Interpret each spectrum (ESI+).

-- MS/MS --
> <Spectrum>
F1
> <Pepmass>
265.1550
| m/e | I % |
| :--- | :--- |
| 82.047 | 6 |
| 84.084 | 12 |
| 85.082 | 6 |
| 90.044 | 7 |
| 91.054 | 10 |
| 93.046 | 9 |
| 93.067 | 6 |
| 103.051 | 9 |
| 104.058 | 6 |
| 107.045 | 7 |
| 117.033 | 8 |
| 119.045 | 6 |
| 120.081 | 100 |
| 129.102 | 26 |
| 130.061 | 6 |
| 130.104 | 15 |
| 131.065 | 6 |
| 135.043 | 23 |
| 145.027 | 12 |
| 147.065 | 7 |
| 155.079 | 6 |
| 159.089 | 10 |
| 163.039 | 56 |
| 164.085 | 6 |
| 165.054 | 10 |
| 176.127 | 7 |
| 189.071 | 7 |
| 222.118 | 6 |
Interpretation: Tentatively Phenylalanylvaline, CC(C)C(NC(=O)C(N)Cc1ccccc1)C(=O)O or a related isomer (C14H20N2O3, [M+H]+). Likely class: Carboxylic acids and derivatives. A better scan would help confirm this. Confidence 0.60. tR 231 s.
Chance of each structure for C14H20N2O3 [M+H]+: Phenylalanylvaline, CC(C)C(NC(=O)C(N)Cc1ccccc1)C(=O)O 0.60; none of these 0.40

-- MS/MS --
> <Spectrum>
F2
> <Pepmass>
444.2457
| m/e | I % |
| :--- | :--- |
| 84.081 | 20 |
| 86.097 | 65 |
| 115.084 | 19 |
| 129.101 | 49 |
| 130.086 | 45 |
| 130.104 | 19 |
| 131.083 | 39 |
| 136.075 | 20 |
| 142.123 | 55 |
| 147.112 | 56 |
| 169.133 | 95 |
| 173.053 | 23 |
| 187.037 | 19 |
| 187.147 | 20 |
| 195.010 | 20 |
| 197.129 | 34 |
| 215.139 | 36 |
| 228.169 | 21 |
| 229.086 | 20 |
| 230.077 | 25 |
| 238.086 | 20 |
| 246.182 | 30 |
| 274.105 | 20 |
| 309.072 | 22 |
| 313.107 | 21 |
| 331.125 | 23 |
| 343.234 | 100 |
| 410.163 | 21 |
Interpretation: Small ions: 86.097 C5H12N+, 84.081 C5H10N+. No confident formula. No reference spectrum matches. tR 231 s.

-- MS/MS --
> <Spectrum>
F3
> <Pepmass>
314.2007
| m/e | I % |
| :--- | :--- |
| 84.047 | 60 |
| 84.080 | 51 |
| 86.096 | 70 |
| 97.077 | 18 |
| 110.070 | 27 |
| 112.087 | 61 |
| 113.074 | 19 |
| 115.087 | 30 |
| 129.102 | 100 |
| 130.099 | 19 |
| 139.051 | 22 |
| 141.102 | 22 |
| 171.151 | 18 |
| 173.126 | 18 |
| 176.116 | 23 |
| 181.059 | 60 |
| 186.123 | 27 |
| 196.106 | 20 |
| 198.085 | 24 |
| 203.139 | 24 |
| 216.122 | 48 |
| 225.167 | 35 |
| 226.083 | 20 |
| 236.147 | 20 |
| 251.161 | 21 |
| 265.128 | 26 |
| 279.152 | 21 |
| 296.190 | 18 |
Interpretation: Mass differences fit H2O to 296.190. Small ions: 115.087 C5H11N2O+, 86.096 C5H12N+, 84.080 C5H10N+. No confident formula. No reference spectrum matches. tR 232 s.

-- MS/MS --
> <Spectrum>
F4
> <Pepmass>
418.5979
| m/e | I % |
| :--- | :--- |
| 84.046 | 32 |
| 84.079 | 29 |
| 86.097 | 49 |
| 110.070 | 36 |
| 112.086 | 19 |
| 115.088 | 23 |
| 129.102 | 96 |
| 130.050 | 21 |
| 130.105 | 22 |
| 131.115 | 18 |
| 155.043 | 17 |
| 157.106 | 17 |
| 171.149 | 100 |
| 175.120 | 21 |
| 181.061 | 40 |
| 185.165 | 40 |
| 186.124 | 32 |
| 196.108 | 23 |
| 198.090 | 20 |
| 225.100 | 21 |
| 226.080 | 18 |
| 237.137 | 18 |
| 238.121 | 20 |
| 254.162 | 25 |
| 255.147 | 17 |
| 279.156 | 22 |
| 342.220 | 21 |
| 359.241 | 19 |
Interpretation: Small ions: 115.088 C5H11N2O+, 86.097 C5H12N+, 84.046 C4H6NO+. No confident formula. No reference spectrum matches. tR 232 s.

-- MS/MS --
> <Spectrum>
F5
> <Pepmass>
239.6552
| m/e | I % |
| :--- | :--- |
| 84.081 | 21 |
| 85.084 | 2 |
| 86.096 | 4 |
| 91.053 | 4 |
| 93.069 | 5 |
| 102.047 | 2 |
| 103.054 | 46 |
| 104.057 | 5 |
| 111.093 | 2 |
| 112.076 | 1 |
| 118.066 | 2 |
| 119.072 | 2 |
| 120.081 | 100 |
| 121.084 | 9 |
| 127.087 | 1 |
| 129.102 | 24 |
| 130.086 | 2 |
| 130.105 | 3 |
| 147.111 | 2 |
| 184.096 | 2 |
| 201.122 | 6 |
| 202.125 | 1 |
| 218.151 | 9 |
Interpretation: No confident formula. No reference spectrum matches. tR 235 s.

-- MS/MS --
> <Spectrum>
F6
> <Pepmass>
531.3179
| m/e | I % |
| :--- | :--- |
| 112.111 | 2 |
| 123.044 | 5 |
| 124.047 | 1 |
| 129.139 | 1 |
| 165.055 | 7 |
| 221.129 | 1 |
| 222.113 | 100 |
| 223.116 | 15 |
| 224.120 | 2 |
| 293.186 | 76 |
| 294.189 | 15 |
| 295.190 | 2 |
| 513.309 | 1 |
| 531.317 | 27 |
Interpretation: Likely Kukoamine A, O=C(CCc1ccc(O)c(O)c1)NCCCNCCCCNCCCNC(=O)CCc1ccc(O)c(O)c1 (C28H42N4O6, [M+H]+). Confidence 0.80. tR 236 s.
Chance of each structure for C28H42N4O6 [M+H]+: Kukoamine A, O=C(CCc1ccc(O)c(O)c1)NCCCNCCCCNCCCNC(=O)CCc1ccc(O)c(O)c1 0.80; Kukoamine B, NCCCN(CCCCNCCCNC(=O)CCc1ccc(O)c(O)c1)C(=O)CCc1ccc(O)c(O)c1 0.14; none of these 0.06

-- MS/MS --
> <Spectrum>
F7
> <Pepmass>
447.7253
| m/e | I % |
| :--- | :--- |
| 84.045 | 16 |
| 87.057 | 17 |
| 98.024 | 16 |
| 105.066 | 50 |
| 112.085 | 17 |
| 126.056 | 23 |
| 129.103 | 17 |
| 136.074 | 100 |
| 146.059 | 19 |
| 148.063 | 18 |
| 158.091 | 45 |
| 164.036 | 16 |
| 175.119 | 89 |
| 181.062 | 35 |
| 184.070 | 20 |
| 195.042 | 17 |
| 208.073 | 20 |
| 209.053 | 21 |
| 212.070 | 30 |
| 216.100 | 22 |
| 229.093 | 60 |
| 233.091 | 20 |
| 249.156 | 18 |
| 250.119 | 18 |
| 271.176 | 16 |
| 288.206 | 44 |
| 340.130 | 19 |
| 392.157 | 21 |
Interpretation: Small ions: 98.024 C4H4NO2+, 87.057 C3H7N2O+, 84.045 C4H6NO+. No confident formula. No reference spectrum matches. tR 238 s.

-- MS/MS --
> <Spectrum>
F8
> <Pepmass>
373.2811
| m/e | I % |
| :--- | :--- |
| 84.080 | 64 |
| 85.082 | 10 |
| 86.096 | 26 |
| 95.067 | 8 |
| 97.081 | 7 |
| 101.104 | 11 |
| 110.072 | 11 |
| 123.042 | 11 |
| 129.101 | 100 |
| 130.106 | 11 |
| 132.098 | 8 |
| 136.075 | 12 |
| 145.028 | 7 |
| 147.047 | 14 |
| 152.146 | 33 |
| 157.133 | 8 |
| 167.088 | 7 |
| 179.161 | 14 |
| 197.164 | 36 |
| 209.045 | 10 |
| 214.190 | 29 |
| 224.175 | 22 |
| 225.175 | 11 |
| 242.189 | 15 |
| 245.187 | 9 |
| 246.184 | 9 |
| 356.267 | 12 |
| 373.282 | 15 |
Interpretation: Tentatively Leu-Lys-Leu, CC(C)CC(N)C(=O)NC(CCCCN)C(=O)NC(CC(C)C)C(=O)O or a related isomer (C18H36N4O4, [M+H]+). Confidence 0.52. tR 238 s.

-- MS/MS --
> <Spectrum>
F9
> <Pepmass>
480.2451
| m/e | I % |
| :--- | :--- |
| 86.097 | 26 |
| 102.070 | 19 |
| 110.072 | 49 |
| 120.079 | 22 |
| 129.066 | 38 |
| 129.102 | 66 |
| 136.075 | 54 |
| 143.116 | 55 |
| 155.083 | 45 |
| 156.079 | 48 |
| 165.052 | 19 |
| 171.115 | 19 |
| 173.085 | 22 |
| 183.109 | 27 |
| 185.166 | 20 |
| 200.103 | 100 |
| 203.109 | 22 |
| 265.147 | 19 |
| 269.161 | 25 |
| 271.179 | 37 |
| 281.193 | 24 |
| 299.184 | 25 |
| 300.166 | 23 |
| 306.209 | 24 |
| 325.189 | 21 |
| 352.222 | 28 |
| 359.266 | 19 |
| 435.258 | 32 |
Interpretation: C22H34N5O7+; most likely C22H33N5O7 as [M+H]+. No structure assigned. Likely class: Polypeptides. A better scan would help confirm this. Confidence 0.91. tR 240 s.
Chance of each structure for C22H33N5O7 [M+H]+: CC(N)C(=O)NCC(=O)NC(C)C(=O)NC(C(=O)NC(Cc1ccc(O)cc1)C(=O)O)C(C)C (in silico) 0.12; CC(NC(=O)C(N)CCC(N)=O)C(=O)NC(C(=O)NC(Cc1ccc(O)cc1)C(=O)O)C(C)C (in silico) 0.03; none of these 0.85

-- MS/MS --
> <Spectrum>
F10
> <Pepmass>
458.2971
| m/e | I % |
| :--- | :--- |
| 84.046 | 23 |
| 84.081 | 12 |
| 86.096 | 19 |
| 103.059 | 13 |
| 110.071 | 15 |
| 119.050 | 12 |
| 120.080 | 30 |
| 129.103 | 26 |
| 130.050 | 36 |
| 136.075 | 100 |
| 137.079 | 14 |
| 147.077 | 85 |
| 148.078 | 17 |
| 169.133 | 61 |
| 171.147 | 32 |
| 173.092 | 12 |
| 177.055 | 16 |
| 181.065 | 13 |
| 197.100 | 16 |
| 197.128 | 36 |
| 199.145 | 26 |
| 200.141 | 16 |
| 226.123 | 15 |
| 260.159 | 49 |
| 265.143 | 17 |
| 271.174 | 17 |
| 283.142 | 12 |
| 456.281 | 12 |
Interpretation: Tentatively CCC(C)C(NC(=O)C(NC(=O)C(N)C(C)C)C(C)C)C(=O)NC(CCC(N)=O)C(=O)O or a related isomer (C21H39N5O6, [M+H]+). A better scan would help confirm this. Confidence 0.51. tR 241 s.
Chance of each structure for C21H39N5O6 [M+H]+: CCC(C)C(NC(=O)C(NC(=O)C(N)C(C)C)C(C)C)C(=O)NC(CCC(N)=O)C(=O)O 0.24; CC(C)CC(NC(=O)C(NC(=O)C(N)C(C)C)C(C)C)C(=O)NC(CCC(N)=O)C(=O)O (in silico) 0.09; none of these 0.67

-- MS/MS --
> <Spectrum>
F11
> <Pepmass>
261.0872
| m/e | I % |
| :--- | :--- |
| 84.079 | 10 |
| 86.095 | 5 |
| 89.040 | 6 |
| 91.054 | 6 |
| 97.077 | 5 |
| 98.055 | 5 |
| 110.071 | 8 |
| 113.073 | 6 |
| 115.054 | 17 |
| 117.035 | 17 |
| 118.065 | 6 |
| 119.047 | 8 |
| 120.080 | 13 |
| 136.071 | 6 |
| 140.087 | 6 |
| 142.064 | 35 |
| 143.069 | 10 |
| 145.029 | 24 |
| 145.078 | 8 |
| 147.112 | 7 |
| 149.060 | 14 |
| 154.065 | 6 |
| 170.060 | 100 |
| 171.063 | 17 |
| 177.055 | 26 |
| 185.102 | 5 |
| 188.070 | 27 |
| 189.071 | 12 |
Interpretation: Small ions: 115.054 C9H7+, 84.079 C5H10N+. Ranked ion formulas (unconfirmed): C13H13N2O4+ (score 0.71, explains 71%). If right, neutral C13H12N2O4, [M+H]+. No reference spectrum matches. tR 241 s.

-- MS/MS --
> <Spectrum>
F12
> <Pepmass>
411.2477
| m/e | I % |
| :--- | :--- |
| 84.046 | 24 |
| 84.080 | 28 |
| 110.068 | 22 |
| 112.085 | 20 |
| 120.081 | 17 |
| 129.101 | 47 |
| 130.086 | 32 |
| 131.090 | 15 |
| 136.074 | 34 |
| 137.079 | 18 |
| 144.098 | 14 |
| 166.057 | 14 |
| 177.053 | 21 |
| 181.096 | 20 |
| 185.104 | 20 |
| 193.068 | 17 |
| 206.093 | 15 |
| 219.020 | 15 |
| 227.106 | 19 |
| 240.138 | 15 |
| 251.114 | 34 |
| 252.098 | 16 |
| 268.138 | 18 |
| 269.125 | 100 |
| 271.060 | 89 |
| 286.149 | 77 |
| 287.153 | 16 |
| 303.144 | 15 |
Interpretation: Best ion formula, uncertain: C21H35N2O6+. The call may need more than this one scan. tR 243 s.

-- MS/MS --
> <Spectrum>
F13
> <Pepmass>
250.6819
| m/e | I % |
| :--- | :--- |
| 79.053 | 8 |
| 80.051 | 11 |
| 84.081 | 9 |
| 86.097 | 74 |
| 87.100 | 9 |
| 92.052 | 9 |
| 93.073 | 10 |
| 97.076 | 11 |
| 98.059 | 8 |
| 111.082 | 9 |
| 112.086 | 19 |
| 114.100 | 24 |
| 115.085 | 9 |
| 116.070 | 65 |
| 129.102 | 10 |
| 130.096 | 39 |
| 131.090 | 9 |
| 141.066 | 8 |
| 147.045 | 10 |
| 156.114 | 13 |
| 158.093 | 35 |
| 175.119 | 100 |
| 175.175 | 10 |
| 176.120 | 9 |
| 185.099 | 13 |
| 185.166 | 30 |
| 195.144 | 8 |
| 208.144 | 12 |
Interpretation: No confident formula. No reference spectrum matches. tR 244 s.

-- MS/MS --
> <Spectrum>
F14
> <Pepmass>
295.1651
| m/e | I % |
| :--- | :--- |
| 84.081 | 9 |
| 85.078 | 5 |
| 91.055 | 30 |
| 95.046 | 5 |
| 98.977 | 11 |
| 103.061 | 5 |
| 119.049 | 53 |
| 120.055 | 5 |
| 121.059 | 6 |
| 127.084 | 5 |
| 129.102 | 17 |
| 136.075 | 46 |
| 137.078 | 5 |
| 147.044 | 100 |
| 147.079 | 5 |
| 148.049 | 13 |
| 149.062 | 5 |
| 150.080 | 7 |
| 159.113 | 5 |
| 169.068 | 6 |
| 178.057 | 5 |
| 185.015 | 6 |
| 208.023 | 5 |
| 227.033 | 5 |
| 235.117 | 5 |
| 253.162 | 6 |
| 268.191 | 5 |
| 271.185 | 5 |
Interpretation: Best ion formula, uncertain: C15H23N2O4+. Confidence 0.55. tR 245 s.

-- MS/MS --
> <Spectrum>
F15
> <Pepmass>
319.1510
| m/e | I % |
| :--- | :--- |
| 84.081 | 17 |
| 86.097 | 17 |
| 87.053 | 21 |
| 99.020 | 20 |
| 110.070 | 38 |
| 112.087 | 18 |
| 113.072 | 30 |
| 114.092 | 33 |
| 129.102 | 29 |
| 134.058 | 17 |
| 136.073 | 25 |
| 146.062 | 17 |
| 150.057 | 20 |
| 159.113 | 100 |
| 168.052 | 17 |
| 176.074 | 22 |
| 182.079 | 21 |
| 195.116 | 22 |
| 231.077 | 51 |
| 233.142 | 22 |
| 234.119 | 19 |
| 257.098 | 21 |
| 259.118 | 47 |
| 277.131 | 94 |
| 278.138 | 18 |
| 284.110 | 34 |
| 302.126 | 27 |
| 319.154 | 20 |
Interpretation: Best ion formula, uncertain: C14H19N6O3+. A better scan would help confirm this. Confidence 0.72. tR 246 s.

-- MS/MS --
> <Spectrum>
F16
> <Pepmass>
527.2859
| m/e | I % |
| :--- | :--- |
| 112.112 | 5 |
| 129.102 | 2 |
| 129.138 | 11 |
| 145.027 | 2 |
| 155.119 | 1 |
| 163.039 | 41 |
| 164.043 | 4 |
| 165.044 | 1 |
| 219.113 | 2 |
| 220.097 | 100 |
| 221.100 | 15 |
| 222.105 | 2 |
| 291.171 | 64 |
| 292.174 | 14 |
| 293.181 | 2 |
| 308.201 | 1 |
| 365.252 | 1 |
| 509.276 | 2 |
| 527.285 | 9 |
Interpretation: Tentatively O=C(C=Cc1ccc(O)c(O)c1)NCCCNCCCCNCCCNC(=O)C=Cc1ccc(O)c(O)c1 (C28H38N4O6, [M+H]+). Confidence 0.64. tR 247 s.
Chance of each structure for C28H38N4O6 [M+H]+: O=C(C=Cc1ccc(O)c(O)c1)NCCCNCCCCNCCCNC(=O)C=Cc1ccc(O)c(O)c1 0.64; NCCCNCCCCN(CCCNC(=O)C=Cc1ccc(O)c(O)c1)C(=O)C=Cc1ccc(O)c(O)c1 0.04; NCCCN(CCCCN(CCCN)C(=O)C=Cc1ccc(O)c(O)c1)C(=O)C=Cc1ccc(O)c(O)c1 0.04; none of these 0.28

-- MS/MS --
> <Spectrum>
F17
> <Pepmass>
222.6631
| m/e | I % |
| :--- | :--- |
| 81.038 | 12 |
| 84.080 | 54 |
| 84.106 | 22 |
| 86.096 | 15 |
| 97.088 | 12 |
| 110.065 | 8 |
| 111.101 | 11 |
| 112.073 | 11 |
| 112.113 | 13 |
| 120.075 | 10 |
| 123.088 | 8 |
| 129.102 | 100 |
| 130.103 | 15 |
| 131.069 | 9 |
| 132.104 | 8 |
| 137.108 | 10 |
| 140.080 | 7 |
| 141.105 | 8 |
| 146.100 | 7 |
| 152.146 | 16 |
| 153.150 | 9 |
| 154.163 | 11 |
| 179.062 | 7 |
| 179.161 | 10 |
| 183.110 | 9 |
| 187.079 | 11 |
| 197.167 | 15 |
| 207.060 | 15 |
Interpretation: No confident formula. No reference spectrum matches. tR 251 s.

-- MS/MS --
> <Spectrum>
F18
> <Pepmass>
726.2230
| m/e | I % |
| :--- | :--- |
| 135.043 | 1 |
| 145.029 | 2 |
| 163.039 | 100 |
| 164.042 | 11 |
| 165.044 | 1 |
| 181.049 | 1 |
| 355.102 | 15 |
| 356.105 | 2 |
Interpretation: Best ion formula, uncertain: C32H40NO18+. This ion alone may not settle the call. Confidence 0.53. tR 251 s.

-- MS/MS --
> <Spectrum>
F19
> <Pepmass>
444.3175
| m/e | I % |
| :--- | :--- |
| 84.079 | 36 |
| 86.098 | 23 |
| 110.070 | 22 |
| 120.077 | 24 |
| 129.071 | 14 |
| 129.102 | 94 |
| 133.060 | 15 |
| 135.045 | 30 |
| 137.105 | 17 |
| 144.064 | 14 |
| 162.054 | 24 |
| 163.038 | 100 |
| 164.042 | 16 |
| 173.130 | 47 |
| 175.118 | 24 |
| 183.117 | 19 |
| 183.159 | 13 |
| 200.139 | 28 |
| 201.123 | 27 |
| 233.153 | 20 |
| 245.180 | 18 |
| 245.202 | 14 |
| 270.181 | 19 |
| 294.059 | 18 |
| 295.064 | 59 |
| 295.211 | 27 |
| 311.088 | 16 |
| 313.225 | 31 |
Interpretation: C21H42N5O5+; most likely C21H41N5O5 as [M+H]+. No structure assigned. Likely class: Polypeptides. A better scan would help confirm this. Confidence 0.92. tR 251 s.

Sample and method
Organism or sample type: Solanum tuberosum
Mass spectrometer: maXis Impact
Sample metadata: strain: All Red; flesh color: Red; treatment: Steamed; method: C18 reversed-phase, positive polarity, maXis Impact; material: potato tuber
Dataset: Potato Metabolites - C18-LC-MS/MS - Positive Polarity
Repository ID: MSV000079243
